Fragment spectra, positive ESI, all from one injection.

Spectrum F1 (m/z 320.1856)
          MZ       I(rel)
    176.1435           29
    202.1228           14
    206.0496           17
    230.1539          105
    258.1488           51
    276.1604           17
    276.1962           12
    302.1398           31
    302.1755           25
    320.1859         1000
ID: Mass differences fit H2O to 302.1755, CO2 to 276.1962. Ion formula probably C18H26NO4+. Elutes at 41 s.

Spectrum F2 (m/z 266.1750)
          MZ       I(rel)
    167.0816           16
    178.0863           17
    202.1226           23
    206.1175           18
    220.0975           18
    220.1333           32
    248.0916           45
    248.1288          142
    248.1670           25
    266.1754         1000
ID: Mass differences fit C2H6O to 220.1333. Peaks explained: 220.1333 C13H18NO2+, 206.1175 C12H16NO2+, 202.1226 C13H16NO+, 178.0863 C10H12NO2+. The ion is C15H24NO3+. Elutes at 39 s.

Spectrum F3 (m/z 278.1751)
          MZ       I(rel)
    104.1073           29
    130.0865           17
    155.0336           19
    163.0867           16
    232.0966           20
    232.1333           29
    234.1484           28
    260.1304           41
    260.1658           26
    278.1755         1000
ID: Mass differences fit H2O to 260.1658, C2H6O to 232.1333. Likely formula C16H23NO3 ([M+H]+, ion C16H24NO3+). Elutes at 41 s.

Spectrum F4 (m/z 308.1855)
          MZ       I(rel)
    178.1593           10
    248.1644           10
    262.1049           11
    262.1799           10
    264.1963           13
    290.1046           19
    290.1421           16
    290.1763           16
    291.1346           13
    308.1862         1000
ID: Mass differences fit H2O to 290.1763, CO2 to 264.1963, CH2O2 to 262.1799, C2H4O2 to 248.1644. Ion formula probably C17H26NO4+. Elutes at 39 s.

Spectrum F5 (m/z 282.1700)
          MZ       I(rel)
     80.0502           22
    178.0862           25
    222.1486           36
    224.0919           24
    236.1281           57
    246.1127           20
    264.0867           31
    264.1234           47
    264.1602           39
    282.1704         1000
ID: Mass differences fit H2O to 264.1602, C2H6O to 236.1281, C2H4O2 to 222.1486. Fragment formulas: 264.1602 C15H22NO3+, 236.1281 C13H18NO3+, 224.0919 C11H14NO4+, 178.0862 C10H12NO2+. Likely formula C15H23NO4 ([M+H]+, ion C15H24NO4+). Elutes at 40 s.

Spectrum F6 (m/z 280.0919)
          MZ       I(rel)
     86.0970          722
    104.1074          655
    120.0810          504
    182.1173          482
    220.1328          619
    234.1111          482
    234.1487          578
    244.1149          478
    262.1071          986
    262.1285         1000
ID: The ion is C8H20NNaO6P+. A better scan would help confirm this. Elutes at 37 s.

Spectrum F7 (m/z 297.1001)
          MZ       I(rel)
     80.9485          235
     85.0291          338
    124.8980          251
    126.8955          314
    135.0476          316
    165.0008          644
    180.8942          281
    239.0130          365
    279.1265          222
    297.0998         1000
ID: Mass differences fit C6H10O5 to 135.0476. Small ions: 85.0291 C4H5O2+. Elutes at 36 s.

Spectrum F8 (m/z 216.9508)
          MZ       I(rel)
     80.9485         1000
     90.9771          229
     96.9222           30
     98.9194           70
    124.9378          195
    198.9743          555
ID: Likely inorganic or metal-containing ion. Elutes at 35 s.

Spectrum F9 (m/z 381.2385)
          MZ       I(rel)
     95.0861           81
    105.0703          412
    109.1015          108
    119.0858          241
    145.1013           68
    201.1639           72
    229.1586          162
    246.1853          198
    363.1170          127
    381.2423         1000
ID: Small ions: 119.0858 C9H11+, 109.1015 C8H13+, 105.0703 C8H9+, 95.0861 C7H11+. Candidate ion formulas, none certain: C20H33N2O5+ (62% of fragment height). Elutes at 41 s.

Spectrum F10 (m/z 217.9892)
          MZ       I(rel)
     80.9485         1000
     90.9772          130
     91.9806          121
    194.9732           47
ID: Likely inorganic or metal-containing ion. Elutes at 34 s.

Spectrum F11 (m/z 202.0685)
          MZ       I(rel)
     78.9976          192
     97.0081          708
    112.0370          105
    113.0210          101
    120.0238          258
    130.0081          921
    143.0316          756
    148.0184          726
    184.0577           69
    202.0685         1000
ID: Assigned ions: 184.0577 C6H11NNaO4+, 143.0316 C4H8NaO4+, 113.0210 C3H6NaO3+, 112.0370 C3H7NNaO2+. The ion is C6H13NNaO5+. Much of the strong signal is not assigned to this ion. Elutes at 35 s.

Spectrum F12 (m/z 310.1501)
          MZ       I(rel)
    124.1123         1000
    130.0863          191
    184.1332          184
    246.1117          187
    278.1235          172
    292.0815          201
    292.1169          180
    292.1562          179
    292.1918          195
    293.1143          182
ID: Mass differences fit C6H12O6 to 130.0863. Likely formula C12H23NO8 ([M+H]+, ion C12H24NO8+). A better scan would help confirm this. Elutes at 38 s.

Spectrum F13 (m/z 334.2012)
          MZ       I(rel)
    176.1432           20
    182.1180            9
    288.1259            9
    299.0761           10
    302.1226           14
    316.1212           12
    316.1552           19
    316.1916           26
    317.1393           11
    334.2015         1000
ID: Mass differences fit H2O to 316.1916. Ion formula probably C19H28NO4+. Elutes at 41 s.

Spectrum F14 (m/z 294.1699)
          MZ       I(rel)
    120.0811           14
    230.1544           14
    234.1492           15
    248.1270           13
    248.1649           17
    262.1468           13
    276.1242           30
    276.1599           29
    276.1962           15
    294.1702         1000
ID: Mass differences fit H2O to 276.1599, CH2O2 to 248.1649, C2H4O2 to 234.1492, CH2O2 + H2O to 230.1544. The ion is C16H24NO4+. Elutes at 39 s.

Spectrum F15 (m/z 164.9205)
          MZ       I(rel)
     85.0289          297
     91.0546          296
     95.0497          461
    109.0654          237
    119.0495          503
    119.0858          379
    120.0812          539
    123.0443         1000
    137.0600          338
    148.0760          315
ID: Unassigned. Elutes at 36 s.

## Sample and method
Source given for the study: environmental samples
Acquired on: Q Exactive
Study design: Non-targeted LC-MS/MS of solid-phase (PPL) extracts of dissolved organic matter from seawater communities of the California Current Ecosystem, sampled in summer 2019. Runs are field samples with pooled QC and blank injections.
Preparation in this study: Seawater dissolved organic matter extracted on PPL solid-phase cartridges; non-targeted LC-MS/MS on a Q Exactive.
Extract: PPL solid-phase extraction
Setting: California Current Ecosystem, summer 2019
Material: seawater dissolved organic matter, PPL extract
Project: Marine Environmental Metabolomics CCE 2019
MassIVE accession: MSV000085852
